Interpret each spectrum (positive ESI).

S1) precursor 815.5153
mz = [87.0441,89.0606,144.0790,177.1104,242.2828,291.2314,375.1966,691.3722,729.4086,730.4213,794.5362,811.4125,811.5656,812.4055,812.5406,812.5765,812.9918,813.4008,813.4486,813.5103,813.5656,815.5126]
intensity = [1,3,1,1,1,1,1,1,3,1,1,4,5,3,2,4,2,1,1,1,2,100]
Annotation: Tentative composition C41H76NaO14+. Another ion of the same compound would help confirm this. tR 386 s.

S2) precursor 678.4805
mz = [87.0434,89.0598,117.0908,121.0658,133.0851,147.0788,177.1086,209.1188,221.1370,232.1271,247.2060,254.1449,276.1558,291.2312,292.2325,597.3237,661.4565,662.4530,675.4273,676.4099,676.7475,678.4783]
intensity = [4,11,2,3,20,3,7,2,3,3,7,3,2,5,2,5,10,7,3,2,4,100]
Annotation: Neutral losses: NH3 to 661.4565. Ion C35H68NO11+, likely [M+NH4]+ of C35H64O11; structure open. tR 386 s.
Candidates for C35H64O11 [M+NH4]+, with the chance of each: CCCCCCCCCc1ccc(OCCOCCOCCOCCOCCOCCOCCOCCOCCOCCO)cc1 26%; CCCCCCC(C)(C)c1ccc(OCCOCCOCCOCCOCCOCCOCCOCCOCCOCCO)cc1 19%; none of these 55%

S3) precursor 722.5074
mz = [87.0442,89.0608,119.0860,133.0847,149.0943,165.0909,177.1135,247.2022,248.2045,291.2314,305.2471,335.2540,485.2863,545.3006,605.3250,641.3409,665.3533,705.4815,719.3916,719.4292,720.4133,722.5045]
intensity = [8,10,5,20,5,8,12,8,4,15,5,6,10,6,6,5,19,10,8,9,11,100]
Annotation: Neutral losses: NH3 to 705.4815. Assigned ions: 705.4815 C37H69O12+, 291.2314 C19H31O2+, 177.1135 C8H17O4+, 89.0608 C4H9O2+. Tentative composition C37H72NO12+. tR 387 s.

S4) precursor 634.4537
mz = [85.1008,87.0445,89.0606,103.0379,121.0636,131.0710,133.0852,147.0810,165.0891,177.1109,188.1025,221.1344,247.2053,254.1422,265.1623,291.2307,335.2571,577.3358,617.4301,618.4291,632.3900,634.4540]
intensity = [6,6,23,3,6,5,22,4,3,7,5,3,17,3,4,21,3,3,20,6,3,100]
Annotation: Neutral losses: NH3 to 617.4301. Assigned ions: 133.0852 C6H13O3+, 89.0606 C4H9O2+. Tentatively Nonoxynol-9, CCCCCCCCCc1ccc(OCCOCCOCCOCCOCCOCCOCCOCCOCCO)cc1 (C33H60O10, [M+NH4]+). tR 387 s.
Candidates for C33H60O10 [M+NH4]+, with the chance of each: Nonoxynol-9, CCCCCCCCCc1ccc(OCCOCCOCCOCCOCCOCCOCCOCCOCCO)cc1 51%; CCC(C)CCC(CC)c1ccc(OCCOCCOCCOCCOCCOCCOCCOCCOCCO)cc1 7%; CCC(C)CC(C)(CC)c1ccc(OCCOCCOCCOCCOCCOCCOCCOCCOCCO)cc1 6%; CCCCCCC(C)(C)c1ccc(OCCOCCOCCOCCOCCOCCOCCOCCOCCO)cc1 5%; none of these 31%

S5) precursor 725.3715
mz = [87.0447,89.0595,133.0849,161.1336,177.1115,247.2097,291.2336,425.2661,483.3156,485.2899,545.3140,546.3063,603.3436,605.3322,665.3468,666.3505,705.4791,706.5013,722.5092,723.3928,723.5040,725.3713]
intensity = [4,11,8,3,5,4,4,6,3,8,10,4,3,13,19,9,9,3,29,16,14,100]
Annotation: Tentative composition C35H58NaO14+. A better scan would help confirm this. tR 388 s.

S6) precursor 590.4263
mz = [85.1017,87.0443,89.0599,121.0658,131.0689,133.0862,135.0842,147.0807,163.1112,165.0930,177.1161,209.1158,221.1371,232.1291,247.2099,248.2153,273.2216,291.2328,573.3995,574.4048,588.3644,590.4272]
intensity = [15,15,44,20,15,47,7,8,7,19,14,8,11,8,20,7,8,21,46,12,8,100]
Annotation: Neutral losses: NH3 to 573.3995. Tentative composition C31H60NO9+. tR 389 s.

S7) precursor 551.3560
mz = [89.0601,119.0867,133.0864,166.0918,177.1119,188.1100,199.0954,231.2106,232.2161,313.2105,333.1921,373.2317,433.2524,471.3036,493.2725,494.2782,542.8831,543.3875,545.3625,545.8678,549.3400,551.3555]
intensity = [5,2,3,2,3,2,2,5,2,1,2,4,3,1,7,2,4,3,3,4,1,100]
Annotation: Tentative composition C29H52NaO8+. Another ion of the same compound would help confirm this. tR 390 s.

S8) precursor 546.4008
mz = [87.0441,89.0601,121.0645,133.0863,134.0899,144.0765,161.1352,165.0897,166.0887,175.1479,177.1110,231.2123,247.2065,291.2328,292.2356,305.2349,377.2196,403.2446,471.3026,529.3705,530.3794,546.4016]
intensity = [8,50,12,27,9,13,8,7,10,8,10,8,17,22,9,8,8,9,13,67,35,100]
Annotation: Peaks explained: 377.2196 C18H33O8+, 291.2328 C19H31O2+, 247.2065 C17H27O+, 175.1479 C13H19+, 121.0645 C8H9O+, 87.0441 C4H7O2+. Tentative composition C29H56NO8+. tR 390 s.
Candidates for C29H52O8 [M+NH4]+, with the chance of each: CCCCCCCCCc1ccc(OCCOCCOCCOCCOCCOCCOCCO)cc1 38%; none of these 62%

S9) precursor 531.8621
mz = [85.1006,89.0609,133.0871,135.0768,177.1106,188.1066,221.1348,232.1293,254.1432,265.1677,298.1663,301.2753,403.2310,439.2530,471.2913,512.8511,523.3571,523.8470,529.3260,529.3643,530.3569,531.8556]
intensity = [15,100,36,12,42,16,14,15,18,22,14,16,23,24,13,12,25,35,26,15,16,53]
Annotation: Fragments with one fitting formula: 133.0871 C6H13O3+, 85.1006 C6H13+. Commonly read as 133.0871 (polyethylene glycol unit), though other structures fit. tR 391 s.

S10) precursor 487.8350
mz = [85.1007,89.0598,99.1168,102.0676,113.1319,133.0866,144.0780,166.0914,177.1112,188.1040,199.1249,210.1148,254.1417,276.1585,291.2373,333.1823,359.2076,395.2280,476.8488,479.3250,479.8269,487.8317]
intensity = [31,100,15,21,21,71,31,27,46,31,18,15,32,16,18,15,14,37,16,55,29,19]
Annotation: Fragments with one fitting formula: 133.0866 C6H13O3+, 113.1319 C8H17+, 99.1168 C7H15+, 89.0598 C4H9O2+, 85.1007 C6H13+. Commonly read as 133.0866 (polyethylene glycol unit), 89.0598 (polyethylene glycol unit), though other structures fit. tR 392 s.

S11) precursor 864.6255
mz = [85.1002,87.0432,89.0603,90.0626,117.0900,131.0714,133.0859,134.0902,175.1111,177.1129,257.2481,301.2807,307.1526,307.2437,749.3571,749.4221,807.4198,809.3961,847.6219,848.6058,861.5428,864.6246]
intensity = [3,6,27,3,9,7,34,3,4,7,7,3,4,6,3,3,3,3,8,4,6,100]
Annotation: Ion C42H90NO16+, likely [M+NH4]+ of C42H86O16; structure open. tR 393 s.
Candidates for C42H86O16 [M+NH4]+, with the chance of each: CCCCCCCCCCCCOCCOCCOCCOCCOCCOCCOCCOCCOCCOCCOCCOCCOCCOCCOCCO 30%; none of these 70%

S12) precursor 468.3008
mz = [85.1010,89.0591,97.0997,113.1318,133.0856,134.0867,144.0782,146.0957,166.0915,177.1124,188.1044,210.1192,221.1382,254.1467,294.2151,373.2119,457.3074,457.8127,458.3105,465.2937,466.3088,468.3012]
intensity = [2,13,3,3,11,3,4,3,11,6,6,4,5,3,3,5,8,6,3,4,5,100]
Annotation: Fragments with one fitting formula: 113.1318 C8H17+, 89.0591 C4H9O2+, 85.1010 C6H13+. Commonly read as 89.0591 (polyethylene glycol unit), though other structures fit. tR 393 s.

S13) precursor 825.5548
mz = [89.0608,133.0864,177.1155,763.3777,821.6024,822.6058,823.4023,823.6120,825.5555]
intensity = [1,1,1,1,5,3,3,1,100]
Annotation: Tentative composition C40H82NaO15+. Another ion of the same compound would help confirm this. tR 394 s.

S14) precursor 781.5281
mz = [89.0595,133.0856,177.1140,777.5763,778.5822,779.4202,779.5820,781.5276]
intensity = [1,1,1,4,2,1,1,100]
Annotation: Tentative composition C38H78NaO14+. Another ion of the same compound would help confirm this. tR 394 s.

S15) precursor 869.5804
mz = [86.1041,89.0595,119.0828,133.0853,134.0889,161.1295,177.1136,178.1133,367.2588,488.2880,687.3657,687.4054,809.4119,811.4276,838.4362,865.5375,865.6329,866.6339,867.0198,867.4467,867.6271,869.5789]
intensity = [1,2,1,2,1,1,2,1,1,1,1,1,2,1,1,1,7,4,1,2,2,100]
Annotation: Tentative composition C42H86NaO16+. Another ion of the same compound would help confirm this. tR 394 s.

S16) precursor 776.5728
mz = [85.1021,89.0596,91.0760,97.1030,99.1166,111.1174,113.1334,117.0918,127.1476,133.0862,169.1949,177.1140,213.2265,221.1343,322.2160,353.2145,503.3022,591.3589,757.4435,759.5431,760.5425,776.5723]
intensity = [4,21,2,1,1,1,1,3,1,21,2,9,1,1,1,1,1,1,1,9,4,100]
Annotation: Fragment formulas: 759.5431 C38H79O14+, 133.0862 C6H13O3+, 89.0596 C4H9O2+, 85.1021 C6H13+. Tentative composition C38H82NO14+. tR 395 s.

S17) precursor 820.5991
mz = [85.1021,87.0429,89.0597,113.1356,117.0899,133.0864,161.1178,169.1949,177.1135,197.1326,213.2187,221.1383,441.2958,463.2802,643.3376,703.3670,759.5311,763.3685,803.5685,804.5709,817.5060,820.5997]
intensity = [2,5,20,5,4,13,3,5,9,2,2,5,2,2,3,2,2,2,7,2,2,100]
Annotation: Fragments: 803.5685 C40H83O15+, 133.0864 C6H13O3+, 89.0597 C4H9O2+. [M+NH4]+ of C40H82O15; a weak lead is CCCCCCCCCCCCOCCOCCOCCOCCOCCOCCOCCOCCOCCOCCOCCOCCOCCOCCO or something close to it. Likely class: Organooxygen compounds. tR 395 s.
Candidates for C40H82O15 [M+NH4]+, with the chance of each: CCCCCCCCCCCCOCCOCCOCCOCCOCCOCCOCCOCCOCCOCCOCCOCCOCCOCCO 44%; none of these 56%

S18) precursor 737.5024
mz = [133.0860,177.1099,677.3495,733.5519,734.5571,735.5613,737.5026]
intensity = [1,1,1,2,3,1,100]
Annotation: Tentative composition C36H74NaO13+. Another ion of the same compound would help confirm this. tR 395 s.

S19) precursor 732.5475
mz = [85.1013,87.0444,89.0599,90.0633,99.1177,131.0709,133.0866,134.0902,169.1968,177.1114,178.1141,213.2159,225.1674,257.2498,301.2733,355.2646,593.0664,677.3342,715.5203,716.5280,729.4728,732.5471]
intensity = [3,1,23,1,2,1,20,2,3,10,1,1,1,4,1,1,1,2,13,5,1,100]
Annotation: Neutral losses: NH3 to 715.5203. [M+NH4]+ of C36H74O13; a weak lead is CCCCCCCCCCCCOCCOCCOCCOCCOCCOCCOCCOCCOCCOCCOCCOCCO or something close to it. Likely class: Organooxygen compounds. tR 395 s.
Candidates for C36H74O13 [M+NH4]+, with the chance of each: CCCCCCCCCCCCOCCOCCOCCOCCOCCOCCOCCOCCOCCOCCOCCOCCO 42%; none of these 58%

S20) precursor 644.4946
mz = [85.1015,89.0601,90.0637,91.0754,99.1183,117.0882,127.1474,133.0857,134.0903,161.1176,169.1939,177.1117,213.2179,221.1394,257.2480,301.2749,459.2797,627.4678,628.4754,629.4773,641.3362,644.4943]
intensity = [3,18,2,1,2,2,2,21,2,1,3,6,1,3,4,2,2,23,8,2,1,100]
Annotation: Neutral losses: NH3 to 627.4678. [M+NH4]+ of C32H66O11; a weak lead is CCCCCCCCCCCCOCCOCCOCCOCCOCCOCCOCCOCCOCCOCCO or something close to it. Likely class: Organooxygen compounds. tR 397 s.
Candidates for C32H66O11 [M+NH4]+, with the chance of each: CCCCCCCCCCCCOCCOCCOCCOCCOCCOCCOCCOCCOCCOCCO 52%; none of these 48%

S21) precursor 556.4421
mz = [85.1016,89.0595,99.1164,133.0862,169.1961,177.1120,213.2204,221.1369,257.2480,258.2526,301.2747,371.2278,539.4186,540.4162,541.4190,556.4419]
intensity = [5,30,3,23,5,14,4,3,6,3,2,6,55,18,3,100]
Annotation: Neutral losses: NH3 to 539.4186. Fragments: 539.4186 C28H59O9+, 133.0862 C6H13O3+, 89.0595 C4H9O2+. [M+NH4]+ of C28H58O9; a weak lead is Octaethylene glycol monododecyl ether, CCCCCCCCCCCCOCCOCCOCCOCCOCCOCCOCCOCCO or something close to it. tR 399 s.
Candidates for C28H58O9 [M+NH4]+, with the chance of each: Octaethylene glycol monododecyl ether, CCCCCCCCCCCCOCCOCCOCCOCCOCCOCCOCCOCCO 63%; none of these 37%

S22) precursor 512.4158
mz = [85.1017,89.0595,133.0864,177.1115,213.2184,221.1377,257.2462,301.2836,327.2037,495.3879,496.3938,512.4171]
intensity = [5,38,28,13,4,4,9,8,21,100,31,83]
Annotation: Neutral losses: NH3 to 495.3879. [M+NH4]+ of C26H54O8; a weak lead is Dodecylheptaglycol, CCCCCCCCCCCCOCCOCCOCCOCCOCCOCCOCCO or something close to it. Likely class: Organooxygen compounds. tR 401 s.
Candidates for C26H54O8 [M+NH4]+, with the chance of each: Dodecylheptaglycol, CCCCCCCCCCCCOCCOCCOCCOCCOCCOCCOCCO 67%; none of these 33%

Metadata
Organism: Homo sapiens
Acquired on: maXis
Study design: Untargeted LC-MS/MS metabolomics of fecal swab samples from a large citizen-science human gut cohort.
Clinical group: unhealthy (not otherwise specified)
Extract: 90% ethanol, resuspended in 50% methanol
Material: feces
Data set: AmericanGut3K dataset
Tags: Fecal
MassIVE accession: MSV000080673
